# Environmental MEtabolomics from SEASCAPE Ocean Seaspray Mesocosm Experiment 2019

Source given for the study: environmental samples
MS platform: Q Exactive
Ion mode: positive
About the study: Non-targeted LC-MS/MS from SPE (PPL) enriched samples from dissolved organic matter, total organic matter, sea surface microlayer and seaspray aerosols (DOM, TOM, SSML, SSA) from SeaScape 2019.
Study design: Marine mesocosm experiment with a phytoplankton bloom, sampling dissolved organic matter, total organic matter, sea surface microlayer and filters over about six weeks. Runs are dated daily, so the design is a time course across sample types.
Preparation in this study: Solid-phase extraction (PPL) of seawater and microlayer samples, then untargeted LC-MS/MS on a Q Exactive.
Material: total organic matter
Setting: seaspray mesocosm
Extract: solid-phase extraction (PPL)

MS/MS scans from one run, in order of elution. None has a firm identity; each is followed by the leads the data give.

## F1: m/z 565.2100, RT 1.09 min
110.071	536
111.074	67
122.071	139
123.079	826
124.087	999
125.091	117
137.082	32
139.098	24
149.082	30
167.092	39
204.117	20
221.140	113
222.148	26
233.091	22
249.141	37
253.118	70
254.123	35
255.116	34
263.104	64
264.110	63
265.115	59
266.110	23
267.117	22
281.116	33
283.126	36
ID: Low-mass fragments fit 124.087 C6H10N3+, 122.071 C6H8N3+, 110.071 C5H8N3+. Often a marker: 110.071 (histidine immonium); isomers are possible. Formula: undetermined. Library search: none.

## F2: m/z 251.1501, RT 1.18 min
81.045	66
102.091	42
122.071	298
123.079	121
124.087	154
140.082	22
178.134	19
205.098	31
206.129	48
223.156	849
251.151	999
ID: C12H19N4O2+; most likely C12H18N4O2 as [M+H]+. No structure assigned. Estimated probability 0.78.
Fragment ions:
m/z 81.045 C4H5N2+
m/z 102.091 C5H12NO+
m/z 122.071 C6H8N3+
m/z 123.079 C6H9N3+•
m/z 124.087 C6H10N3+
m/z 206.129 C11H16N3O+ loss of CH3NO
m/z 223.156 C11H19N4O+ loss of CO
m/z 251.151 C12H19N4O2+ (precursor)
Chance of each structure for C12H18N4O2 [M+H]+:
CC(=CCCO)N(C=O)Cc1cnc(C)nc1N 0.30
CCC(=O)C(C)N(C=O)Cc1cnc(C)nc1N (in silico) 0.06
none of these 0.64

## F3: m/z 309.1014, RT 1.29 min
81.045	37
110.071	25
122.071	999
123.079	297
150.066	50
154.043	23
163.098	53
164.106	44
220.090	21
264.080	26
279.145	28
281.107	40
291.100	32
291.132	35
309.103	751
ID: Candidate ion formulas, none certain: C13H17N4O3S+ (score 0.70, explains 86%). Top candidate: [M+H]+ of C13H16N4O3S. Under C13H17N4O3S+: assigned ions: 163.098 C8H11N4+, 150.066 C7H8N3O+, 122.071 C6H8N3+. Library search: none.

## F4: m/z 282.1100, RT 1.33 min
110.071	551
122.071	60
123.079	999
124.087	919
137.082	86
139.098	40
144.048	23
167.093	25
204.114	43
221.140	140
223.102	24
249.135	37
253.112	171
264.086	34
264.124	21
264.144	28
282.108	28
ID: Low-mass fragments fit 137.082 C6H9N4+, 124.087 C6H10N3+, 122.071 C6H8N3+, 110.071 C5H8N3+. Often a marker: 110.071 (histidine immonium); isomers are possible. Formula: undetermined. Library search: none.

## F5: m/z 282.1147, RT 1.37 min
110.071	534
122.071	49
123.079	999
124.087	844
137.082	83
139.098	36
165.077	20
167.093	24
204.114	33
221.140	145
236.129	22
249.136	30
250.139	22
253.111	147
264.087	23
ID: Low-mass fragments fit 137.082 C6H9N4+. Formula: undetermined. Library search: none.

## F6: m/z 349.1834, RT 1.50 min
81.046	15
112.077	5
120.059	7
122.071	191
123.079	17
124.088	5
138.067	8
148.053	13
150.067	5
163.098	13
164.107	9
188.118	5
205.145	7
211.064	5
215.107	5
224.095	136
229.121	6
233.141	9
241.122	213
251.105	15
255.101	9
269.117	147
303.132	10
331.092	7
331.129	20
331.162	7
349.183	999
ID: The ion is C14H30NaO8+. This ion alone may not settle the call.

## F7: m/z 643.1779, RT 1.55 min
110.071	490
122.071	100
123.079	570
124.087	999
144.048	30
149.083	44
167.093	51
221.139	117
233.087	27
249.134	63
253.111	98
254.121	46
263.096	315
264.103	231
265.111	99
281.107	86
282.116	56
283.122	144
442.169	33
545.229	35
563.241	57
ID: Low-mass fragments fit 167.093 C7H11N4O+, 124.087 C6H10N3+, 122.071 C6H8N3+, 110.071 C5H8N3+. Often a marker: 110.071 (histidine immonium); isomers are possible. Formula: undetermined. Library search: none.

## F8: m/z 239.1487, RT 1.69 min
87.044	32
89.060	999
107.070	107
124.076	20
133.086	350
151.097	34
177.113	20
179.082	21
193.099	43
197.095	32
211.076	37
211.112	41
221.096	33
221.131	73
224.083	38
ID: [M+H]+ of C10H22O6, probably pentaethylene glycol, OCCOCCOCCOCCOCCO. Likely class: Organooxygen compounds. Estimated probability 0.82.
Fragment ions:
m/z 89.060 C4H9O2+ (piece *CCOCCO)
m/z 107.070 C4H11O3+ (piece *OCCOCCO)
m/z 133.086 C6H13O3+ (piece *CCOCCOCCO)
Chance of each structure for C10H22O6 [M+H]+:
pentaethylene glycol, OCCOCCOCCOCCOCCO 0.82
none of these 0.18

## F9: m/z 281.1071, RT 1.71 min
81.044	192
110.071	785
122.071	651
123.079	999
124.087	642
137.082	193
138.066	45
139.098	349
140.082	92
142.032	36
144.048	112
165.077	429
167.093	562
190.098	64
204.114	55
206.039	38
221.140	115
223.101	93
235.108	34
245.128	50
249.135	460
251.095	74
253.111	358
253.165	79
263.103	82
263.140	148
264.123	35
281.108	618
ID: Losses from the precursor: CO to 253.111. Low-mass fragments fit 167.093 C7H11N4O+, 140.082 C6H10N3O+, 139.098 C6H11N4+, 137.082 C6H9N4+, 124.087 C6H10N3+, 122.071 C6H8N3+, 110.071 C5H8N3+, 81.044 C4H5N2+. Often a marker: 110.071 (histidine immonium); isomers are possible. Candidate ion formulas, none certain: C12H17N4O2S+ (score 0.25, explains 86%). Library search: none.

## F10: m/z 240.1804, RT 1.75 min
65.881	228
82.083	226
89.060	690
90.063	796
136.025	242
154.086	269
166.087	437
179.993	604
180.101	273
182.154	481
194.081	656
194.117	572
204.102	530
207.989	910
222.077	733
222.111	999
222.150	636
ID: The ion is C10H26NO5+. This scan alone may not settle the call.

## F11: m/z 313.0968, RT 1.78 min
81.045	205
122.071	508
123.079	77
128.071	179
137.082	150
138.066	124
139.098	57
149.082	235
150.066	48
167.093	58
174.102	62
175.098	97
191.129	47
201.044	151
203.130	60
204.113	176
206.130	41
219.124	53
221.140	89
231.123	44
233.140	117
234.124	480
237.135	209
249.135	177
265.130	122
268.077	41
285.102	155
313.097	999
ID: Losses from the precursor: CO to 285.102, SO3 to 233.140. Low-mass fragments fit 174.102 C10H12N3+, 167.093 C7H11N4O+, 150.066 C7H8N3O+, 149.082 C7H9N4+, 139.098 C6H11N4+, 138.066 C6H8N3O+, 137.082 C6H9N4+, 128.071 C6H10NO2+, 122.071 C6H8N3+, 81.045 C4H5N2+. Candidate ion formulas, none certain: C12H17N4O4S+ (score 0.43, explains 96%). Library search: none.

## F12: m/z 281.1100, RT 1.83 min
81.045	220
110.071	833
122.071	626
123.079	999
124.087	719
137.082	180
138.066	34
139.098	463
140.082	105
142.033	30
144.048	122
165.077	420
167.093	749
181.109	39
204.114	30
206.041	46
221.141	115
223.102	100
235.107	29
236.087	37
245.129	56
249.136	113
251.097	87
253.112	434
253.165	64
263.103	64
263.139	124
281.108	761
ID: Low-mass fragments fit 81.045 C4H5N2+. Candidate ion formulas, none certain: C8H17N4O7+ (score 0.40, explains 67%). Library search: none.

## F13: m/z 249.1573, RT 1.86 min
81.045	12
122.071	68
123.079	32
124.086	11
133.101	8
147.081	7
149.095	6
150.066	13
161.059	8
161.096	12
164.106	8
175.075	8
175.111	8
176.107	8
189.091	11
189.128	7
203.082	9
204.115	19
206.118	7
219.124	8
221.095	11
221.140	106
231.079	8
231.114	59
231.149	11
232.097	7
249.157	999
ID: The ion is C12H22N2NaO2+. This ion alone may not settle the call.

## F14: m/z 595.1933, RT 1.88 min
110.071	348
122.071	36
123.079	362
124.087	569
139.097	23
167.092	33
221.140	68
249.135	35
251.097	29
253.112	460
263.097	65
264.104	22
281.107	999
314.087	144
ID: Low-mass fragments fit 124.087 C6H10N3+, 110.071 C5H8N3+. Often a marker: 110.071 (histidine immonium); isomers are possible. Formula: undetermined. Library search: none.

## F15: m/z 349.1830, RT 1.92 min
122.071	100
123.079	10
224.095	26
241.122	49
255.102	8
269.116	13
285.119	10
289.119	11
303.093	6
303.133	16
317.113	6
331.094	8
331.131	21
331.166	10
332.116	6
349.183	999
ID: The ion is C14H30NaO8+. This ion alone may not settle the call.

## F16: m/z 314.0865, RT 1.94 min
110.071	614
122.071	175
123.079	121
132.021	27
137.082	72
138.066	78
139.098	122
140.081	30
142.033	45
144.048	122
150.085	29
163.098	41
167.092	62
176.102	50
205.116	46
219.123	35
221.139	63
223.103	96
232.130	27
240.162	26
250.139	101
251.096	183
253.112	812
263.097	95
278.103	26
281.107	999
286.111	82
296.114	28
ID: Low-mass fragments fit 139.098 C6H11N4+, 138.066 C6H8N3O+, 137.082 C6H9N4+, 122.071 C6H8N3+, 110.071 C5H8N3+. Often a marker: 110.071 (histidine immonium); isomers are possible. Formula: undetermined. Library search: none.

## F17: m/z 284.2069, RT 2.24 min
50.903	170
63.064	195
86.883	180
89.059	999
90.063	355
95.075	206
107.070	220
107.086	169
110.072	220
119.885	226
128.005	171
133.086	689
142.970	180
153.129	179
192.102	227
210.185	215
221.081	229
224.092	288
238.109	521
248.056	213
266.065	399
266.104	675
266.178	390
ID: The ion is C12H30NO6+. This scan alone may not settle the call.

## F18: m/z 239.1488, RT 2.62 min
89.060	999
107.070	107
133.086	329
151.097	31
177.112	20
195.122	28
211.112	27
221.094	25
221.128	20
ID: [M+H]+ of C10H22O6, probably pentaethylene glycol, OCCOCCOCCOCCOCCO. Likely class: Organooxygen compounds. Estimated probability 0.83.
Fragment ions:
m/z 89.060 C4H9O2+ (piece *CCOCCO)
m/z 107.070 C4H11O3+ (piece *OCCOCCO)
m/z 133.086 C6H13O3+ (piece *CCOCCOCCO)
Chance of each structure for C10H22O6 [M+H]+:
pentaethylene glycol, OCCOCCOCCOCCOCCO 0.83
none of these 0.17

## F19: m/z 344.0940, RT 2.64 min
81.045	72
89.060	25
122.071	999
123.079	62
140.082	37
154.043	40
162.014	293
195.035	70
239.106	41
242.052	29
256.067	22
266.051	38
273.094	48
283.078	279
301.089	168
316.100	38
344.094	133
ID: Losses from the precursor: HNCO to 301.089. Low-mass fragments fit 122.071 C6H8N3+, 81.045 C4H5N2+. Candidate ion formulas, none certain: C13H19ClN5O2S+ (score 0.25, explains 98%). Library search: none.
